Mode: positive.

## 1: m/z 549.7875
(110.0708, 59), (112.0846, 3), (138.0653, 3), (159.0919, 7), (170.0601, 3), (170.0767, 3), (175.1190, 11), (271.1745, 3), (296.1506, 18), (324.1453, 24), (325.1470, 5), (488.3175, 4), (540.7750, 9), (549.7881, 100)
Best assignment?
Fragments with one fitting formula: 159.0919 C10H11N2+, 110.0708 C5H8N3+. Possible markers: 110.0708 (histidine immonium). It comes off at 43.2 min.

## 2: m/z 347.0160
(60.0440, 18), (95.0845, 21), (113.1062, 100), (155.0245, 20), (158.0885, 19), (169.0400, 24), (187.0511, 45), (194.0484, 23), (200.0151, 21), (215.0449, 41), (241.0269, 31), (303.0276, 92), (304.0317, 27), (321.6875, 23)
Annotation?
Fragments with one fitting formula: 60.0440 C2H6NO+. It comes off at 43.4 min.

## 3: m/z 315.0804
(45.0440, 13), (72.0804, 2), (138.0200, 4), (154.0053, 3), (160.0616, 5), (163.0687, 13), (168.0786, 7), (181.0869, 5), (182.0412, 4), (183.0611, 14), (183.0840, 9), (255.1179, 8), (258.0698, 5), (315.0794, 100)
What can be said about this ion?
Ion formula probably C10H16N2NaO8+. A better scan would help confirm this. It comes off at 43.5 min.

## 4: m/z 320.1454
(70.0654, 53) "C4H8N+", (72.0806, 31) "C4H10N+", (115.0863, 22) "C5H11N2O+", (122.0232, 28) "C6H4NO2+", (132.0769, 17) "C4H10N3O2+", (156.0724, 17), (159.0745, 43), (192.0992, 22), (194.0808, 20) "C10H12NO3+", (237.0856, 100), (238.0881, 23), (242.0896, 17) "C10H14N2O5+•", (266.1111, 15), (285.1086, 26) "C12H17N2O6+ (loss of H2O + NH3)"
What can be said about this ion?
Ion formula probably C12H22N3O7+. A better scan would help confirm this. It comes off at 43.7 min.
Ranked candidates for C12H18N2O7 [M+NH4]+: Bicyclomycin, C=C1CCOC2(C(O)C(C)(O)CO)N=C(O)C1(O)N=C2O 16%; none of these 84%

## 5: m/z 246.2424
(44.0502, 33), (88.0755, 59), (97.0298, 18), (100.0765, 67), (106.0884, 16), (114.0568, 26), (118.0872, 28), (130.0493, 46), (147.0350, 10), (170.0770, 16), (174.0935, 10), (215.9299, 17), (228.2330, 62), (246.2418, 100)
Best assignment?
Composition C14H32NO2+; not identified further. It comes off at 43.9 min.

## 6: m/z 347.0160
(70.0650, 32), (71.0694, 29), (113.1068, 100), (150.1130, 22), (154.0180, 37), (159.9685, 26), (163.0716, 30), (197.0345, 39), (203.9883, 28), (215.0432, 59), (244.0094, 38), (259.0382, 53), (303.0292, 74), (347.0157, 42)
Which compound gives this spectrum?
Fragments with one fitting formula: 113.1068 C6H13N2+, 70.0650 C4H8N+. Possible markers: 70.0650 (proline immonium). It comes off at 43.9 min.

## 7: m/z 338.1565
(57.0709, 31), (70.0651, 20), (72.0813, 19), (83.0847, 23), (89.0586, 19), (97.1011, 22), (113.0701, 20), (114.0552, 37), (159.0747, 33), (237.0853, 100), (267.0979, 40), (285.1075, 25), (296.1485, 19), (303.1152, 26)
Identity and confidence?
Likely formula C12H23N3O8 ([M+H]+, ion C12H24N3O8+). It comes off at 43.9 min.

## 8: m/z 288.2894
(45.0449, 12), (57.0704, 72) "C4H9+", (72.0793, 16), (88.0389, 9), (88.0747, 11) "C4H10NO+", (106.0858, 39) "C4H12NO2+", (133.0438, 8), (140.0811, 15), (222.2187, 6), (270.1857, 9), (270.2407, 12), (270.2763, 6), (272.1960, 10), (288.2888, 100) "C17H38NO2+ precursor"
Annotation?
Likely formula C17H37NO2 ([M+H]+, ion C17H38NO2+). It comes off at 44.2 min.
Ranked candidates for C17H34O2 [M+NH4]+: Methyl hexadecanoate, CCCCCCCCCCCCCCCC(=O)OC 14%; FA 17:0, CCCCCCCCCCCCCCCCC(=O)O 8%; none of these 78%

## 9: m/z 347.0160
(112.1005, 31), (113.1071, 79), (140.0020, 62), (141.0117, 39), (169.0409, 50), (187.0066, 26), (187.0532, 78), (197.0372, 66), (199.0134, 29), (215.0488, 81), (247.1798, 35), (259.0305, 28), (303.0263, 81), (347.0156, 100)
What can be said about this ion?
Precursor loses CO2 to 303.0263. Fragments with one fitting formula: 113.1071 C6H13N2+. It comes off at 44.5 min.

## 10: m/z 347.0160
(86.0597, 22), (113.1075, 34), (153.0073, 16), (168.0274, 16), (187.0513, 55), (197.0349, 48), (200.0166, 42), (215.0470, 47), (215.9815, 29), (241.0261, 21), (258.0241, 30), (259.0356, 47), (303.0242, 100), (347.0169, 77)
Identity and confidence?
Fragments with one fitting formula: 113.1075 C6H13N2+, 86.0597 C4H8NO+. It comes off at 45.0 min.

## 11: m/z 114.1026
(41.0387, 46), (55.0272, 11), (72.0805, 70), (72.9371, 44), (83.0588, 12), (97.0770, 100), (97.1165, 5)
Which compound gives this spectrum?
Ion formula probably C5H12N3+. This spectrum alone may not be enough to confirm it. It comes off at 45.3 min.

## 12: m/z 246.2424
(43.0545, 23) "C3H7+", (57.0692, 13) "C4H9+", (106.0863, 13) "C4H12NO2+", (172.0608, 12), (187.0836, 6), (228.1415, 9), (228.2309, 11) "C14H30NO+ (loss of H2O)", (228.2735, 1), (246.2427, 100) "C14H32NO2+ precursor"
Which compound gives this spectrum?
Likely formula C14H31NO2 ([M+H]+, ion C14H32NO2+). It comes off at 45.4 min.
Ranked candidates for C14H31NO2 [M+H]+: 2-[decyl(2-hydroxyethyl)amino]ethanol, CCCCCCCCCCN(CCO)CCO 29%; none of these 71%

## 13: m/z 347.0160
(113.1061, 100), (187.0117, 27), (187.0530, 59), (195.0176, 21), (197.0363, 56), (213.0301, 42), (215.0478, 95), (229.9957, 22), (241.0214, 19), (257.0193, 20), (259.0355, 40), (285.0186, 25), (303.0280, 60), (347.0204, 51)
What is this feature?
Unassigned. It comes off at 45.6 min.

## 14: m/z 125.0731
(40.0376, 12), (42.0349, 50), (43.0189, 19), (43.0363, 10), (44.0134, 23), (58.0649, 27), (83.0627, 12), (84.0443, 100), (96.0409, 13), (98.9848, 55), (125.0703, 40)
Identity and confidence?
Precursor loses C2H2O to 83.0627. It comes off at 45.8 min.

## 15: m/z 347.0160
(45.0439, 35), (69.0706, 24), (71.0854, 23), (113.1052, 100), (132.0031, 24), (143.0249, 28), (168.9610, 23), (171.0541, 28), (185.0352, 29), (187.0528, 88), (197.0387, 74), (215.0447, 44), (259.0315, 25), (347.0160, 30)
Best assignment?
Fragments with one fitting formula: 71.0854 C5H11+. It comes off at 46.1 min.

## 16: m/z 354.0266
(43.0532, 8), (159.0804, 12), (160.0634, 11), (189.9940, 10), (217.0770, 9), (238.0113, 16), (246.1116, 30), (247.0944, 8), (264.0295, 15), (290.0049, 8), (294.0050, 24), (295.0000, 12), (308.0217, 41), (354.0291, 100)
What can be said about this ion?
Precursor loses CH2O2 to 308.0217, C2H4O2 to 294.0050. It comes off at 46.6 min.

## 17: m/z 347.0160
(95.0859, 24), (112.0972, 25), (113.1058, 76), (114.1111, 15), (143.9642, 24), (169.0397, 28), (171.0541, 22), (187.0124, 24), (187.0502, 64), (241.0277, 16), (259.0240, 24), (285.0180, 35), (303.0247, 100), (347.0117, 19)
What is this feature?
Fragments with one fitting formula: 95.0859 C7H11+. It comes off at 46.6 min.

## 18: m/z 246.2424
(62.0602, 30) "C2H8NO+", (81.0694, 55) "C6H9+", (83.0851, 41) "C6H11+", (88.0737, 55), (88.1133, 3), (96.9590, 9), (106.0861, 62) "C4H12NO2+", (106.1259, 3), (113.0716, 18), (121.0991, 26), (160.0591, 11), (228.1988, 4), (228.2324, 20) "C14H30NO+ (loss of H2O)", (246.2427, 100) "C14H32NO2+ precursor"
What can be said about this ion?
Composition C14H32NO2+; not identified further. It comes off at 46.6 min.
Ranked candidates for C14H28O2 [M+NH4]+: Myristic acid, CCCCCCCCCCCCCC(=O)O 30%; Methyl tridecanoate, CCCCCCCCCCCCC(=O)OC 4%; none of these 66%

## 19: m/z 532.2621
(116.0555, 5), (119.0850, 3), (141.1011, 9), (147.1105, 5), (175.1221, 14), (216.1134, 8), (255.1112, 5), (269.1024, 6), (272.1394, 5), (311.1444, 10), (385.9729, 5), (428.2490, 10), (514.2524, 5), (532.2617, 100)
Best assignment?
Precursor loses H2O to 514.2524. Fragments with one fitting formula: 119.0850 C9H11+. It comes off at 46.6 min.

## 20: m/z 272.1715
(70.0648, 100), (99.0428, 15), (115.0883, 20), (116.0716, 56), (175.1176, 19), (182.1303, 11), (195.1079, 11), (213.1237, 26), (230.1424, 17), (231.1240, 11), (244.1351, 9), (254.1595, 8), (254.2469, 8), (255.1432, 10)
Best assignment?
[M+H]+ of C11H21N5O3; probably Prolylarginine, N=C(N)NCCCC(NC(=O)C1CCCN1)C(=O)O or a near isomer. It comes off at 46.7 min.

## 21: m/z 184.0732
(41.0401, 20), (44.0495, 6) "C2H6N+", (45.0341, 21) "C2H5O+", (68.9134, 5), (71.0715, 28), (80.9730, 28) "H2O3P+", (86.0965, 100) "C5H12N+ (loss of H3PO4)", (86.9648, 10), (94.0646, 34), (98.9832, 38) "H4O4P+ (loss of C5H11N)", (104.1036, 6), (125.0010, 27), (138.1011, 13), (184.0736, 23) "C5H15NO4P+ precursor"
Identity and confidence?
Phosphocholine, C[N+](C)(C)CCOP(=O)([O-])O; C5H15NO4P, [M]+. No standard was run. A better scan would help confirm this. It comes off at 47.0 min.
Ranked candidates for C5H14NO4P [M]+: Phosphocholine, C[N+](C)(C)CCOP(=O)([O-])O 90%; none of these 10%

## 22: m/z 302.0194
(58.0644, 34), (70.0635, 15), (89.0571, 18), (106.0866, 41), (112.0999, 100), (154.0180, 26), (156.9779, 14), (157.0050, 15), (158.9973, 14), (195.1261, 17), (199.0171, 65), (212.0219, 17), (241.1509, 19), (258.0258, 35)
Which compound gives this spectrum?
Fragments with one fitting formula: 58.0644 C3H8N+. It comes off at 47.2 min.

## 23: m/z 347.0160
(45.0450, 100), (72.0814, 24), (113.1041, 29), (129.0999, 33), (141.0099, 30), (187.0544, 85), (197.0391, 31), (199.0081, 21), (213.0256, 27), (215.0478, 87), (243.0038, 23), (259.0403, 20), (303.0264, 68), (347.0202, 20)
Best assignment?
Precursor loses CO2 to 303.0264. It comes off at 49.0 min.

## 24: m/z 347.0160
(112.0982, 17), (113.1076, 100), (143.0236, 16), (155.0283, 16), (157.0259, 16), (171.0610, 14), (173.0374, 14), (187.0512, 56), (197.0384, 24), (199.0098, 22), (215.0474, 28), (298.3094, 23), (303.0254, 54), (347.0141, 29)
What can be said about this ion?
Ion formula probably C12H7ClF3N4O3+. A better scan would help confirm this. It comes off at 49.6 min.

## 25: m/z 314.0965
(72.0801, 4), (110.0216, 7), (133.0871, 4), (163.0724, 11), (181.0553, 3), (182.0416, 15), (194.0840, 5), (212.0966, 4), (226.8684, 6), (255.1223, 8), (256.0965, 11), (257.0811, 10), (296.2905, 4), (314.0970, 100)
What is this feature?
Ion formula probably C10H17N3NaO7+. A better scan would help confirm this. It comes off at 49.8 min.

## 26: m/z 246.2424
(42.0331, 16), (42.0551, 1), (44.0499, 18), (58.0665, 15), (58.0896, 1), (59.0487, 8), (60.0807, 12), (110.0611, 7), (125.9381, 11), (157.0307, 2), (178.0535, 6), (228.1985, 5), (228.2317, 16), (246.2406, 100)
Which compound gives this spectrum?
Precursor loses H2O to 228.2317. Fragments with one fitting formula: 60.0807 C3H10N+, 59.0487 C3H7O+, 44.0499 C2H6N+. It comes off at 50.1 min.

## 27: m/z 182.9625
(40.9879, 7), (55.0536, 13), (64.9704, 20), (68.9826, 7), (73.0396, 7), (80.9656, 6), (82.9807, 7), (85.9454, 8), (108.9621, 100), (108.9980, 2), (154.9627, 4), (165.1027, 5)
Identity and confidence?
Reads as inorganic or metal-containing ion. It comes off at 50.4 min.

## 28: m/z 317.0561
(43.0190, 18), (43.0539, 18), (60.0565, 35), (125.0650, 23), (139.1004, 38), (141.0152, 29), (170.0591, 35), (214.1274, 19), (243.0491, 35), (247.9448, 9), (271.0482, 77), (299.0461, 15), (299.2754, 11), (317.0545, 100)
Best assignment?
Precursor loses H2O to 299.0461. Fragments with one fitting formula: 43.0539 C3H7+. It comes off at 50.5 min.

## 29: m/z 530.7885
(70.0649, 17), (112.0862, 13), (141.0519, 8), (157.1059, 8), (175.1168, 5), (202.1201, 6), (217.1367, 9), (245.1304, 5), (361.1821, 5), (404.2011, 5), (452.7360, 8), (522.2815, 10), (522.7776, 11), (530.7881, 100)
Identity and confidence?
Fragments with one fitting formula: 112.0862 C5H10N3+, 70.0649 C4H8N+. Possible markers: 70.0649 (proline immonium). It comes off at 51.2 min.

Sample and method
Source: Homo sapiens
Mass spectrometer: 6545 Q-TOF LC/MS
Run details: dose: 10 uL injection
Title: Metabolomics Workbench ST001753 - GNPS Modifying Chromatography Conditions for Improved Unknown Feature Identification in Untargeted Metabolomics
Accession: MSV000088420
